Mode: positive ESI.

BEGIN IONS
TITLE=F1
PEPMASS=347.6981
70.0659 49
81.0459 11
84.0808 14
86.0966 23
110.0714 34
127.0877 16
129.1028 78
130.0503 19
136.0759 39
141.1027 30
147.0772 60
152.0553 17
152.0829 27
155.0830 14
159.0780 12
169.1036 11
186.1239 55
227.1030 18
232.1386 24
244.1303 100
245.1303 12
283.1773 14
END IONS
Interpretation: Low-mass fragments fit 130.0503 C5H8NO3+, 86.0966 C5H12N+, 84.0808 C5H10N+, 81.0459 C4H5N2+, 70.0659 C4H8N+. Possible markers: 86.0966 (leucine or isoleucine immonium), 70.0659 (proline immonium). Observed at 45 s.

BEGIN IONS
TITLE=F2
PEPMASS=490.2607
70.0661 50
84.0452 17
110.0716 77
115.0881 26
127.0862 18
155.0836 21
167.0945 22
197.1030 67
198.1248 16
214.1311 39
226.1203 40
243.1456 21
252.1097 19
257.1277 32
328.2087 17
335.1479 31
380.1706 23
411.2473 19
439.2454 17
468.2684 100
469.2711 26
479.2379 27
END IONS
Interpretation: Losses from the precursor: C6H10O5 to 328.2087. Low-mass fragments fit 115.0881 C5H11N2O+, 84.0452 C4H6NO+, 70.0661 C4H8N+. Possible markers: 84.0452 (glutamate or glutamine fragment), 70.0661 (proline immonium). Observed at 117 s.

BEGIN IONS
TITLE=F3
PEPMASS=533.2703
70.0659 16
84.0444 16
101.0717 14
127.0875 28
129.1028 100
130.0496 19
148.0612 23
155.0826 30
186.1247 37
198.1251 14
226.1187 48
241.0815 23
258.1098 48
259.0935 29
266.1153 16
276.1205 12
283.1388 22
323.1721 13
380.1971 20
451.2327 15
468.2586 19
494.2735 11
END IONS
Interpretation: Low-mass fragments fit 101.0717 C4H9N2O+, 70.0659 C4H8N+. Possible markers: 70.0659 (proline immonium). Observed at 129 s.

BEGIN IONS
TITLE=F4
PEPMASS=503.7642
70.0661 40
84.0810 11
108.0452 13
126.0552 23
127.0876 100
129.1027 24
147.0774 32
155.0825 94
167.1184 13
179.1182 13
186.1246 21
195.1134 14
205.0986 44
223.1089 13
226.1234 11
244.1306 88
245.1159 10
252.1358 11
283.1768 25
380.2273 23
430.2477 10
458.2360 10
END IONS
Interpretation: Low-mass fragments fit 84.0810 C5H10N+, 70.0661 C4H8N+. Possible markers: 70.0661 (proline immonium). Observed at 142 s.

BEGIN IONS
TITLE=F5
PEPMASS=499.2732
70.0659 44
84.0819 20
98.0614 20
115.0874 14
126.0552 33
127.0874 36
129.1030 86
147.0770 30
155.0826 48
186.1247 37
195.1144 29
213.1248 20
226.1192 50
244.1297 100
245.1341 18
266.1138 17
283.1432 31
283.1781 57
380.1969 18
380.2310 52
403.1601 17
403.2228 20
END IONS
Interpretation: Low-mass fragments fit 115.0874 C5H11N2O+, 98.0614 C5H8NO+, 84.0819 C5H10N+, 70.0659 C4H8N+. Possible markers: 84.0819 (lysine or pipecolate immonium), 70.0659 (proline immonium). Observed at 158 s.

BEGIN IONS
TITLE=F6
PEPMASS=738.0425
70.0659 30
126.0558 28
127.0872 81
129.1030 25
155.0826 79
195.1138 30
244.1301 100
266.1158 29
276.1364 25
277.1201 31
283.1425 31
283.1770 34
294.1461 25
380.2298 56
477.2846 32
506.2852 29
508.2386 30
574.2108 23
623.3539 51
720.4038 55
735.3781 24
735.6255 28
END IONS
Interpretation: Low-mass fragments fit 70.0659 C4H8N+. Possible markers: 70.0659 (proline immonium). Observed at 162 s.

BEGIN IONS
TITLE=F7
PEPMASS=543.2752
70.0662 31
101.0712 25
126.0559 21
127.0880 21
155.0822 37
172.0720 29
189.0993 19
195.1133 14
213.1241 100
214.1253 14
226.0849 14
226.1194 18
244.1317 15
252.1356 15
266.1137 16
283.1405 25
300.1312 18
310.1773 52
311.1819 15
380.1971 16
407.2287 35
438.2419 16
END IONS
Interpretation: Low-mass fragments fit 101.0712 C4H9N2O+, 70.0662 C4H8N+. Possible markers: 70.0662 (proline immonium). Observed at 175 s.

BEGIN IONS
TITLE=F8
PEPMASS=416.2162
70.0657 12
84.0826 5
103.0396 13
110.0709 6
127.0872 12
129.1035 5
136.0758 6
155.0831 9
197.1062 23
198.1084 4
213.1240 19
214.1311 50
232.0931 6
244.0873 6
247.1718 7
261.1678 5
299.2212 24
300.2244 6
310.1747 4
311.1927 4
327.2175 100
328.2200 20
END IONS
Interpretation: Low-mass fragments fit 103.0396 C4H7O3+, 84.0826 C5H10N+, 70.0657 C4H8N+. Observed at 189 s.

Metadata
Source: Homo sapiens
MS platform: maXis
Extract: methanol
Material: saliva
Time: time point 2
Treatment: after tooth brushing
Title: SEED - Saliva Metabolomics
